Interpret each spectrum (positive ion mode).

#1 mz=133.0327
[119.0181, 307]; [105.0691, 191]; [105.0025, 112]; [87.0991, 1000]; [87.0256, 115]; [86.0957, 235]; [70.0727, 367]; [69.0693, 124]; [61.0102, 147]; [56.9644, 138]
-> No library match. No confident formula. Small ions: 69.0693 C5H9+. Observed at 180 s.

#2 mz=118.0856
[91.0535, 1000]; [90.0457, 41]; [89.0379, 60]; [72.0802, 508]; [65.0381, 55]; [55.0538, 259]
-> The ion is C5H12NO2+. Observed at 180 s.

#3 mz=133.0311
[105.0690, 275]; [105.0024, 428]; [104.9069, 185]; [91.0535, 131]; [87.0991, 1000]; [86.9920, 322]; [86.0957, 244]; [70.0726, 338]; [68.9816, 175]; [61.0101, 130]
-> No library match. No confident formula. Observed at 191 s.

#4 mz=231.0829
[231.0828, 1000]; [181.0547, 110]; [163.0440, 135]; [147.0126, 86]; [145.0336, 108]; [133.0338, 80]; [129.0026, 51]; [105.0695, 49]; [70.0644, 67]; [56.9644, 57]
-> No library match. No confident formula. Small ions: 105.0695 C8H9+, 70.0644 C4H8N+. Observed at 193 s.

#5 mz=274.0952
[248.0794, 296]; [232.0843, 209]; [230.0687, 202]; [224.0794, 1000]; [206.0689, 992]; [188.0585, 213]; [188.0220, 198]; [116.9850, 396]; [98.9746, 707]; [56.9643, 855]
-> Reads as calcium adduct ion (CaC10H20NO5+). (p = 0.88). Observed at 196 s.

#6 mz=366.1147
[366.1144, 1000] = precursor; [348.1043, 87]; [286.1037, 123] = C14H17NNaO4+; [268.0944, 79]; [246.0726, 485] = C11H13NNaO4+; [204.0617, 179] = C9H11NNaO3+; [202.0677, 64] = C6H13NNaO5+; [201.0596, 176] = C5H13O8+; [143.0306, 283] = C4H8NaO4+; [86.0953, 64] = C5H12N+
-> [M+Na]+ of C15H21NO8; probably N-Fructosyl tyrosine, O=C(O)C(Cc1ccc(O)cc1)NCC1(O)OC(CO)C(O)C1O or a near isomer. Likely class: Carboxylic acids and derivatives. This ion alone may not settle the call. (p = 0.78). Observed at 199 s.

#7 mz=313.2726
[313.2742, 444] = precursor; [299.0621, 179]; [245.0192, 263]; [227.0088, 312]; [95.0852, 297] = C7H11+; [85.1010, 294] = C6H13+; [81.0696, 205] = C6H9+; [71.0853, 576] = C5H11+; [57.0697, 1000] = C4H9+; [57.0333, 333] = C3H5O+
-> Probably MG 16:0, C19H38O4, as [M+H-H2O]+. (p = 0.88). Observed at 202 s.

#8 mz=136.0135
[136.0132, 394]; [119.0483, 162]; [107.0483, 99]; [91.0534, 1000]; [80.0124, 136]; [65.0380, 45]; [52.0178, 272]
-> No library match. No confident formula. Small ions: 80.0124 C4H2NO+, 52.0178 C3H2N+. Observed at 202 s.

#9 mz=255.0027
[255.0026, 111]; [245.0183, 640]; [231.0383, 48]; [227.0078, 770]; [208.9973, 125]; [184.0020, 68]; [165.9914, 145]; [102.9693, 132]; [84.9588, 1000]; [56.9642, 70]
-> Reads as calcium adduct ion (CaC6H7N4O5+). (p = 0.59). Observed at 202 s.

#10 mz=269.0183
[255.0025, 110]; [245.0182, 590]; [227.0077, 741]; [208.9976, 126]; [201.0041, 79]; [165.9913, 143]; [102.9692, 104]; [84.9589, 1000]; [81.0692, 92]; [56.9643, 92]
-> Reads as calcium adduct ion (CaC7H9N4O5+). (p = 0.55). Observed at 203 s.

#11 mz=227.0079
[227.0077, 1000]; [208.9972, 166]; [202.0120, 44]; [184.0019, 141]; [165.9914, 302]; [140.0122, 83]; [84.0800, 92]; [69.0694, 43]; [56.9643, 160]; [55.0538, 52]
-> Likely metal adduct ion. (p = 0.53). Observed at 203 s.

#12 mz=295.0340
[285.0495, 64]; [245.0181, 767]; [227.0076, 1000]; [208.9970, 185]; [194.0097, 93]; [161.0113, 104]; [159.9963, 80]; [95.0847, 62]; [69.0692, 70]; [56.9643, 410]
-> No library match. No confident formula. Small ions: 69.0692 C5H9+. Observed at 204 s.

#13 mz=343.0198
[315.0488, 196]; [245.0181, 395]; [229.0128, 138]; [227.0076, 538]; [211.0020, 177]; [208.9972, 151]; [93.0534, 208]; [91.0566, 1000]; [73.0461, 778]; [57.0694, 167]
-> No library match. No confident formula. Small ions: 93.0534 C3H9O3+, 57.0694 C4H9+. Observed at 204 s.

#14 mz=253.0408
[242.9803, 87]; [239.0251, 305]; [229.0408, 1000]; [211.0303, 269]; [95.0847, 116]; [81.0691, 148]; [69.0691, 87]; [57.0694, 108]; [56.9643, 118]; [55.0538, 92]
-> Likely metal adduct ion. (p = 0.57). Observed at 204 s.

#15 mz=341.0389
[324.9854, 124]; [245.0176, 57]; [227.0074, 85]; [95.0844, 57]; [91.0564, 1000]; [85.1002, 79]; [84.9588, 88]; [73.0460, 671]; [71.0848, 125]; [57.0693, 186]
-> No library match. No confident formula. Small ions: 95.0844 C7H11+, 85.1002 C6H13+, 71.0848 C5H11+, 57.0693 C4H9+. Observed at 205 s.

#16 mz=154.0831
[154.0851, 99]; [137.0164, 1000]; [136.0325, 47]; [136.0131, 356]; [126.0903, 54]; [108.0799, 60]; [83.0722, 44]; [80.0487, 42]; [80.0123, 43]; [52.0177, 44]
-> Best ion formula, uncertain: C8H12NO2+. Some main peaks are unassigned, so the spectrum may be mixed. Observed at 207 s.

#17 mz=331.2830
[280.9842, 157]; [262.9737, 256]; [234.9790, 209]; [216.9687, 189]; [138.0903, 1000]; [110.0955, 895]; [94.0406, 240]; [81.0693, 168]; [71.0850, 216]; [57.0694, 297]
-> The ion is C19H39O4+. Some main peaks are unassigned, so the spectrum may be mixed. Observed at 207 s.

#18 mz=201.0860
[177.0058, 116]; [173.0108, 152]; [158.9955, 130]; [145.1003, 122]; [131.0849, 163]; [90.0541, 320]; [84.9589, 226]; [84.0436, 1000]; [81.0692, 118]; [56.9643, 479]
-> Best ion formula, uncertain: C8H13N2O4+. Observed at 214 s.

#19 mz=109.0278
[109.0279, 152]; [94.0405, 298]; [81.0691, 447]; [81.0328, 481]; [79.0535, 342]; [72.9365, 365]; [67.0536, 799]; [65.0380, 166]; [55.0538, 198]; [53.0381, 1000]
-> Best ion formula, uncertain: C6H5O2+. Some main peaks are unassigned, so the spectrum may be mixed. Observed at 217 s.

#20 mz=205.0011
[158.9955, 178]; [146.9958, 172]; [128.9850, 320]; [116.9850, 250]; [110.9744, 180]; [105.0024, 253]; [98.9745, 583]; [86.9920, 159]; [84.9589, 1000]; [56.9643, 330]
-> Reads as calcium adduct ion (CaC5H9O6+). (p = 0.67). Observed at 217 s.

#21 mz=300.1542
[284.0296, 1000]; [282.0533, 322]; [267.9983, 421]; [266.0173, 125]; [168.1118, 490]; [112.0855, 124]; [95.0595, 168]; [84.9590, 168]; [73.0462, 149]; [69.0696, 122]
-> The ion is C13H22N3O5+. This scan alone may not settle the call. Observed at 219 s.

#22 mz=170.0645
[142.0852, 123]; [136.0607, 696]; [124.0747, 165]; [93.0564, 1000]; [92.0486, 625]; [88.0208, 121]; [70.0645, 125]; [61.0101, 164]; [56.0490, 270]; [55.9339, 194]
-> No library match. No confident formula. Small ions: 136.0607 C5H6N5+, 92.0486 C6H6N+, 70.0645 C4H8N+, 56.0490 C3H6N+. Observed at 220 s.

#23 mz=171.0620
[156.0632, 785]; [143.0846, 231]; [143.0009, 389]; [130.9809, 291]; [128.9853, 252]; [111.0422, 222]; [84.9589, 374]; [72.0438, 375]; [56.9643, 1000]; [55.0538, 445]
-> Best ion formula, uncertain: C6H12NaO4+. Some main peaks are unassigned, so the spectrum may be mixed. Observed at 223 s.

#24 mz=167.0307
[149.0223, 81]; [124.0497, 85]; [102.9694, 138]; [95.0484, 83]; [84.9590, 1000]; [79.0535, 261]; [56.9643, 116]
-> Best ion formula, uncertain: C6H8NaO4+. Some main peaks are unassigned, so the spectrum may be mixed. Observed at 231 s.

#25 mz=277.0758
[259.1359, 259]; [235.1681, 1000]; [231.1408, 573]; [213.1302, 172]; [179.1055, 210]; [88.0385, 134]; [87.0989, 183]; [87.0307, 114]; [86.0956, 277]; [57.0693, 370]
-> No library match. No confident formula. Small ions: 88.0385 C3H6NO2+, 57.0693 C4H9+. Observed at 232 s.

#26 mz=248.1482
[230.1374, 1000] = C11H20NO4+; [224.0779, 85]; [206.0683, 80]; [128.1064, 104] = C7H14NO+; [98.9747, 91]; [98.0956, 342] = C6H12N+; [86.0957, 480] = C5H12N+; [85.0277, 100] = C4H5O2+; [84.9589, 503]; [56.9643, 182]
-> Ion C11H22NO5+, likely [M+H]+ of C11H21NO5; structure open. (p = 0.90). Observed at 236 s.
Chance of each structure for C11H21NO5 [M+H]+: OCC1OC(O)(CN2CCCCC2)C(O)C1O: 0.12; 2-(hydroxymethyl)-6-piperidin-1-yloxane-3,4,5-triol, OCC1OC(N2CCCCC2)C(O)C(O)C1O: 0.05; none of these: 0.83

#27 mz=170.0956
[170.0954, 1000] = precursor; [152.0695, 101]; [124.0747, 263]; [110.0592, 108]; [101.9489, 143]; [93.0565, 805] = C6H7N+•; [92.0487, 469] = C6H6N+; [81.0328, 260]; [80.0487, 577] = C5H6N+; [55.9339, 98]
-> The ion is C12H12N+. This scan alone may not settle the call. (p = 0.98). Observed at 245 s.

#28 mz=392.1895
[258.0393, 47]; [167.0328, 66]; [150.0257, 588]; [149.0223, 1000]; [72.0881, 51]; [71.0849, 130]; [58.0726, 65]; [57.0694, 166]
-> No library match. No confident formula. Small ions: 71.0849 C5H11+, 57.0694 C4H9+. Observed at 246 s.

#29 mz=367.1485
[247.1059, 132] = C13H15N2O3+; [230.0805, 230]; [229.0960, 129] = C13H13N2O2+; [188.0696, 1000] = C11H10NO2+; [156.0795, 215] = C11H10N+; [146.0590, 459] = C9H8NO+; [144.0798, 273] = C10H10N+; [132.0798, 216] = C9H10N+; [130.0645, 125] = C9H8N+; [69.0694, 130] = C5H9+
-> Tentatively Tryptophan 2-C-mannoside, NC(Cc1c(C2OC(CO)C(O)C(O)C2O)[nH]c2ccccc12)C(=O)O (C17H22N2O7, [M+H]+). (p = 0.51). Observed at 250 s.
Chance of each structure for C17H22N2O7 [M+H]+: Tryptophan 2-C-mannoside, NC(Cc1c(C2OC(CO)C(O)C(O)C2O)[nH]c2ccccc12)C(=O)O: 0.51; 1-beta-D-Glucopyranosyl-L-tryptophan, NC(Cc1cn(C2OC(CO)C(O)C(O)C2O)c2ccccc12)C(=O)O: 0.17; none of these: 0.32

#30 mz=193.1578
[109.0639, 307] = C7H9O+; [105.0691, 243] = C8H9+; [100.9901, 461]; [91.0535, 348] = C7H7+; [84.9590, 921]; [81.0692, 587] = C6H9+; [79.0535, 343] = C6H7+; [67.0536, 391] = C5H7+; [57.0694, 241] = C4H9+; [56.9643, 1000]
-> The ion is C13H21O+. (p = 1.00). Observed at 255 s.

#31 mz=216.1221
[216.1218, 1000] = precursor; [198.1113, 878] = C10H16NO3+; [170.0958, 118]; [126.0903, 771] = C7H12NO+; [84.9589, 491]; [84.0800, 268] = C5H10N+; [81.0331, 95] = C5H5O+; [71.0485, 286] = C4H7O+; [70.0645, 299] = C4H8N+; [56.9643, 356]
-> Ion C10H18NO4+, likely [M+H]+ of C10H17NO4; structure open. (p = 0.74). Observed at 258 s.

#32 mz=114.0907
[114.0905, 1000] = precursor; [97.0106, 298]; [86.0705, 389]; [86.0593, 272] = C4H8NO+; [72.0437, 247] = C3H6NO+; [71.0315, 285]; [70.0646, 172] = C4H8N+; [69.0692, 169] = C5H9+; [68.0489, 925] = C4H6N+; [55.0174, 173] = C3H3O+
-> Ion C6H12NO+, likely [M+H]+ of C6H11NO; structure open. (p = 0.72). Observed at 259 s.
Chance of each structure for C6H11NO [M+H]+: Caprolactam, OC1=NCCCCC1: 0.33; 2-imino-4-methylpentanal, CC(C)CC(=N)C=O: 0.05; 2-iminohexanal, CCCCC(=N)C=O: 0.05; none of these: 0.57

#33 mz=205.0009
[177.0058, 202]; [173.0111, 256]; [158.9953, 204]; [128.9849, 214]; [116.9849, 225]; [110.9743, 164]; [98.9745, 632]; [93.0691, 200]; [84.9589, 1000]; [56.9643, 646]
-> Reads as calcium adduct ion (CaC5H9O6+). (p = 0.69). Observed at 260 s.

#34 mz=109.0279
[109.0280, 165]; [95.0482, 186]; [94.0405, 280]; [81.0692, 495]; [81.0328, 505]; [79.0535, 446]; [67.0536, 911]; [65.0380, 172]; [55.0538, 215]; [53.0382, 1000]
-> Best ion formula, uncertain: C6H5O2+. Observed at 261 s.

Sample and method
Organism or sample type: Homo sapiens
Mass spectrometer: Orbitrap Fusion Lumos
Study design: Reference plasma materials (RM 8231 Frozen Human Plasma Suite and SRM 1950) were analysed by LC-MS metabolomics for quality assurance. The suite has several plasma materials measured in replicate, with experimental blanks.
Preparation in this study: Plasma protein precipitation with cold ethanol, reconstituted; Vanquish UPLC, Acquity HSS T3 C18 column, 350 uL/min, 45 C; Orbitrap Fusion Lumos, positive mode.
Method: C18 HSS T3, positive mode
Extract: cold ethanol protein precipitation
Material: plasma (NIST RM 8231 suite)
Group: suite 1 material A
Study: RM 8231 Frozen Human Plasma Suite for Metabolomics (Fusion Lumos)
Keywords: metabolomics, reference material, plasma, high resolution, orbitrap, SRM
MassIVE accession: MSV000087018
